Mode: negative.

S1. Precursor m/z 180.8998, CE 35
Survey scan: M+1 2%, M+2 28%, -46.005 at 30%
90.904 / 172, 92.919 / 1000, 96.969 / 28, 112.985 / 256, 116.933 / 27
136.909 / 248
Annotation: Likely inorganic or metal-containing ion. tR 4.9 min.

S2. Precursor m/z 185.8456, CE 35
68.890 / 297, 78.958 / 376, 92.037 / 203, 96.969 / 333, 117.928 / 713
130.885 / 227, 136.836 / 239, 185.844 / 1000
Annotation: Likely inorganic or metal-containing ion. tR 4.9 min.

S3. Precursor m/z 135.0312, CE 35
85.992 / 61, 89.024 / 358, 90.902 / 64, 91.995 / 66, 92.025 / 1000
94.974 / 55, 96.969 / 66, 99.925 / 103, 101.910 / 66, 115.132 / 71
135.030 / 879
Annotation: The ion is C5H3N4O-. A better scan would help confirm this. The spectrum may be mixed. tR 4.9 min.
Annotated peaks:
- m/z 92.025 C4H2N3- loss of HNCO
- m/z 135.030 precursor

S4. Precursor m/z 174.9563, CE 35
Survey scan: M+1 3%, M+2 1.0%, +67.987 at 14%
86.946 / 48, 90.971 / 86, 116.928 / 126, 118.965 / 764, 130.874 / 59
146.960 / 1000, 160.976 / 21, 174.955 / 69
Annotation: Probably not a sample metabolite as such: calcium adduct ion, CaC3H3O6-. tR 4.9 min.

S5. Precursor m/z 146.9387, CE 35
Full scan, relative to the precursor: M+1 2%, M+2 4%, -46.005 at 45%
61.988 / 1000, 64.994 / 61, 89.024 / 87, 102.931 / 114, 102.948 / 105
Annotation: Mass differences fit CO2 to 102.948. tR 4.9 min.

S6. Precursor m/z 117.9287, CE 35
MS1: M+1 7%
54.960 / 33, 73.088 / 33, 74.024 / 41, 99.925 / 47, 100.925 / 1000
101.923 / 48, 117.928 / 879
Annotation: Likely inorganic or metal-containing ion. A better scan would help confirm this. tR 4.9 min.

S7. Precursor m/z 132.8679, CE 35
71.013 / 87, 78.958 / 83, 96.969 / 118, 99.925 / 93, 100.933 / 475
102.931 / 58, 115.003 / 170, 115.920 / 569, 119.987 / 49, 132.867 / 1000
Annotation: No confident match or formula. tR 4.9 min.

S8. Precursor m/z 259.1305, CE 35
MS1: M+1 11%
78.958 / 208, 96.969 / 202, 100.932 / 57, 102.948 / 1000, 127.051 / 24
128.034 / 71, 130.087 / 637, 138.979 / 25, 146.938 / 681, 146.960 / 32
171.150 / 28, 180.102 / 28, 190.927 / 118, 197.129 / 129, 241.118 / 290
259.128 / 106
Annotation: The ion is C11H19N2O5-. Much of the strong signal is not assigned to this ion. tR 4.9 min.

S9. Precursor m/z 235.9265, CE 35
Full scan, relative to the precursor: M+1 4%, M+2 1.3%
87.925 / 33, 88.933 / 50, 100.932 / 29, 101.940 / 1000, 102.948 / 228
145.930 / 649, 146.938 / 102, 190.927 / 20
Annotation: Likely inorganic or metal-containing ion. tR 4.9 min.

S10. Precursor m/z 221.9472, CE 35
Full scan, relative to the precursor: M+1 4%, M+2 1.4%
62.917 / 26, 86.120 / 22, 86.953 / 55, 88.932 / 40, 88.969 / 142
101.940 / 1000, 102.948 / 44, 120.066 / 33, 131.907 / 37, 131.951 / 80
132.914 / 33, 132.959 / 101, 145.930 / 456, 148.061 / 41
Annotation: Likely inorganic or metal-containing ion. tR 4.9 min.

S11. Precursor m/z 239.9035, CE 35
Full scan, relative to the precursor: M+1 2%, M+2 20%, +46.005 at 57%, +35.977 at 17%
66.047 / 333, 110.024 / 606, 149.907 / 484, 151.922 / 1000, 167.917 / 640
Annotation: Likely inorganic or metal-containing ion. tR 4.9 min.

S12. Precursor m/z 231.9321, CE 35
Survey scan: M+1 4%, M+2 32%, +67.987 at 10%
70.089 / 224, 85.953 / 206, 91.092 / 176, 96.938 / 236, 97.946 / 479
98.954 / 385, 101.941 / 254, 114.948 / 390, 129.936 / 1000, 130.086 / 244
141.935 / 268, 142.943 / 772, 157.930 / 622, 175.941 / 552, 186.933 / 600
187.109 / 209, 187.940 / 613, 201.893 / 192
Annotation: Likely inorganic or metal-containing ion. tR 4.9 min.

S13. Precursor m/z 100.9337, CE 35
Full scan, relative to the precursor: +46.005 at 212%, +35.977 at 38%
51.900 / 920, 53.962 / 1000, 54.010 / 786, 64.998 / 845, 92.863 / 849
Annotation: Likely inorganic or metal-containing ion. tR 4.9 min.

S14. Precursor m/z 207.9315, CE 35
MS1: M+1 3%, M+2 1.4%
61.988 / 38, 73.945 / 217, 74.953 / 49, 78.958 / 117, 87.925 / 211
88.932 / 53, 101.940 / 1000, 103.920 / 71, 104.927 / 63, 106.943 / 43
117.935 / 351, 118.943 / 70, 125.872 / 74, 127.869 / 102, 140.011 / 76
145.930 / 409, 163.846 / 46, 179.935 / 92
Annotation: Likely inorganic or metal-containing ion. tR 4.9 min.

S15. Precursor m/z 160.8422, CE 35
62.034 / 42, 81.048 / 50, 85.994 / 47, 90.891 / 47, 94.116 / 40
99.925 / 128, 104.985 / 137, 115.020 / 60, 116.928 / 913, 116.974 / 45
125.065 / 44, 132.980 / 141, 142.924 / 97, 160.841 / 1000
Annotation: Likely inorganic or metal-containing ion. tR 4.9 min.

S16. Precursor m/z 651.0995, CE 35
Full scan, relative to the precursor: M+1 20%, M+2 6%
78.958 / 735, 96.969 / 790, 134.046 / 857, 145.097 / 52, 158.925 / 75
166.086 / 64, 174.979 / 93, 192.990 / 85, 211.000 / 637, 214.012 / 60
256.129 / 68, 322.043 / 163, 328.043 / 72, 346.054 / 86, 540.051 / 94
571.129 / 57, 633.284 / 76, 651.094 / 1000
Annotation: C19H25N8O14P2-; most likely C19H26N8O14P2 as [M-H]-. No structure assigned. Likely class: Pyrimidine nucleotides. tR 5.0 min.
Annotated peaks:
- m/z 78.958 O3P-
- m/z 96.969 H2O4P-
- m/z 134.046 C5H4N5-
- m/z 145.097 C6H13N2O2-
- m/z 166.086 C9H12NO2-
- m/z 174.979 C5H4O5P-
- m/z 192.990 C5H6O6P-
- m/z 211.000 C5H8O7P-
- m/z 540.051 C15H20N5O13P2-
- m/z 571.129 C19H24N8O11P- loss of HPO3
- m/z 651.094 precursor
Candidates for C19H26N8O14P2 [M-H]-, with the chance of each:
- 17% Nc1ccn(C2OC(COP(=O)(O)OC3C(CO)OC(n4cnc5c(N)ncnc54)C3O)C(OP(=O)(O)O)C2O)c(=O)n1
- 6% Nc1ccn(C2OC(COP(=O)(O)OC3C(COP(=O)(O)O)OC(n4cnc5c(N)ncnc54)C3O)C(O)C2O)c(=O)n1
- 5% Nc1ccn(C2OC(CO)C(OP(=O)(O)OCC3OC(n4cnc5c(N)ncnc54)C(O)C3OP(=O)(O)O)C2O)c(=O)n1 (in silico)
- 4% Nc1ccn(C2OC(COP(=O)(O)OC3C(CO)OC(n4cnc5c(N)ncnc54)C3OP(=O)(O)O)C(O)C2O)c(=O)n1
- 68% something else

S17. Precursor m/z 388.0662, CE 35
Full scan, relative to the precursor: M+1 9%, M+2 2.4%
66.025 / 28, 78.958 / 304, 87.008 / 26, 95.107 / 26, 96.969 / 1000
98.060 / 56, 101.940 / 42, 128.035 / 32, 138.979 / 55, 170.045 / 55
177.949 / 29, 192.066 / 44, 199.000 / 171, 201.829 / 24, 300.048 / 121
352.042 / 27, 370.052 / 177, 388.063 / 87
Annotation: [M-H]- of C11H20NO12P; best candidate, uncertain: 5-N-Acetyl-9-O-phospho-neuraminic acid, CC(=O)NC1C(O)CC(O)(C(=O)O)OC1C(O)C(O)COP(=O)(O)O. Likely class: Organooxygen compounds. tR 5.0 min.
Annotated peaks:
- m/z 78.958 O3P-
- m/z 96.969 H2O4P-
- m/z 98.060 C5H8NO-
- m/z 138.979 C2H4O5P-
- m/z 170.045 C7H8NO4-
- m/z 192.066 C10H10NO3-
- m/z 199.000 C4H8O7P-
- m/z 300.048 C8H15NO9P- loss of C3H4O3
- m/z 370.052 C11H17NO11P- loss of H2O
- m/z 388.063 precursor
Candidates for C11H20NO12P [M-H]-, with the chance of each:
- 69% 5-N-Acetyl-9-O-phospho-neuraminic acid, CC(=O)NC1C(O)CC(O)(C(=O)O)OC1C(O)C(O)COP(=O)(O)O
- 14% CC(=O)NC(C(O)CC(=O)C(=O)O)C(O)C(O)C(O)COP(=O)(O)O
- 17% something else

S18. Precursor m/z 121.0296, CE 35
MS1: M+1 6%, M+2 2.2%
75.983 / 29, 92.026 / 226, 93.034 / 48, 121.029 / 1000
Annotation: C7H5O2-; most likely C7H6O2 as [M-H]-. No structure assigned. tR 5.0 min.
Annotated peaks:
- m/z 92.026 C6H4O-•
- m/z 93.034 C6H5O- loss of CO
- m/z 121.029 precursor
Candidates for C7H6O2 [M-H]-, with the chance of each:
- 34% 4-hydroxybenzaldehyde, O=Cc1ccc(O)cc1
- 17% 2-Hydroxybenzaldehyde, O=Cc1ccccc1O
- 49% something else

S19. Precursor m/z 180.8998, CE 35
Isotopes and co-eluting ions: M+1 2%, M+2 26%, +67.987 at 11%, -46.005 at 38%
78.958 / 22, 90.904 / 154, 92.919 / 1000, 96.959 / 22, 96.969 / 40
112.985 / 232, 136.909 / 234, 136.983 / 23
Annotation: Likely inorganic or metal-containing ion. tR 5.0 min.

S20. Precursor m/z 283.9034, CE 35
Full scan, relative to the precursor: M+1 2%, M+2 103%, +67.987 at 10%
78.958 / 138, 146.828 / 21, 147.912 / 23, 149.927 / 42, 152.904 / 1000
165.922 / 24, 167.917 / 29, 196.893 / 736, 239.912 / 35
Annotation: Likely inorganic or metal-containing ion. tR 5.0 min.

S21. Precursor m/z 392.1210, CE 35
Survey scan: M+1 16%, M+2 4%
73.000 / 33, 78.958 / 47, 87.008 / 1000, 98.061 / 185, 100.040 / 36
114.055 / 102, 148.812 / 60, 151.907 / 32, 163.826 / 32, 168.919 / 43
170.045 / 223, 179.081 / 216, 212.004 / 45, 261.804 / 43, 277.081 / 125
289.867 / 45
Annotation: C15H22NO11-; most likely C15H23NO11 as [M-H]-. No structure assigned. tR 5.0 min.
Annotated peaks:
- m/z 87.008 C3H3O3-
- m/z 98.061 C5H8NO-
- m/z 114.055 C5H8NO2-
- m/z 170.045 C7H8NO4-
- m/z 212.004 C4H6NO9-
Candidates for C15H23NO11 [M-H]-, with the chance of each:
- 18% CC(=O)NC1C(O)CC(O)(C(=O)O)OC1C(O)C(COC(C)=O)OC(C)=O
- 12% CC(=O)NC1C(O)CC(O)(C(=O)O)OC1C(OC(C)=O)C(O)COC(C)=O
- 3% CC(=O)NC(C(O)CC(=O)C(=O)O)C(O)C(OC(C)=O)C(O)COC(C)=O
- 67% something else

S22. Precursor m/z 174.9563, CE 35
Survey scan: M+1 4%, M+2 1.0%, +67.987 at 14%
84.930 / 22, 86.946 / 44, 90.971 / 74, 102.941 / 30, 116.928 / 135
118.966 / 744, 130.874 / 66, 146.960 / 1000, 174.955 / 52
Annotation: Probably not a sample metabolite as such: calcium adduct ion, CaC3H3O6-. tR 5.0 min.

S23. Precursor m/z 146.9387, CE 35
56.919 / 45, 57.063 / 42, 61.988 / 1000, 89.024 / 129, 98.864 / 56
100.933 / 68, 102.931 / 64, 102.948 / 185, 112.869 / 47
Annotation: No annotation. The spectrum may be mixed. tR 5.0 min.

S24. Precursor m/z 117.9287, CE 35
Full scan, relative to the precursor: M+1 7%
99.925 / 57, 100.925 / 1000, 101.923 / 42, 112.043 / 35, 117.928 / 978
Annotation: Likely inorganic or metal-containing ion. A better scan would help confirm this. tR 5.0 min.

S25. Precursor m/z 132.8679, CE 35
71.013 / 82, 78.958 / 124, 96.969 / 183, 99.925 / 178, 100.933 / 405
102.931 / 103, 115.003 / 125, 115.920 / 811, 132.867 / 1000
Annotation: No annotation. tR 5.0 min.

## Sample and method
Organism: Homo sapiens
Instrument: Thermo Fusion Tribrid Orbitrap
Sample metadata: clinical group: non-IBD control; treatment: none (non-IBD control); material: colon biopsy; sample source: Biopsy; factor: Control; chromatography: Reversed phase; ACQUITY UPLC CSH C18 (100 x 1 mm, 1.7 um)
Title: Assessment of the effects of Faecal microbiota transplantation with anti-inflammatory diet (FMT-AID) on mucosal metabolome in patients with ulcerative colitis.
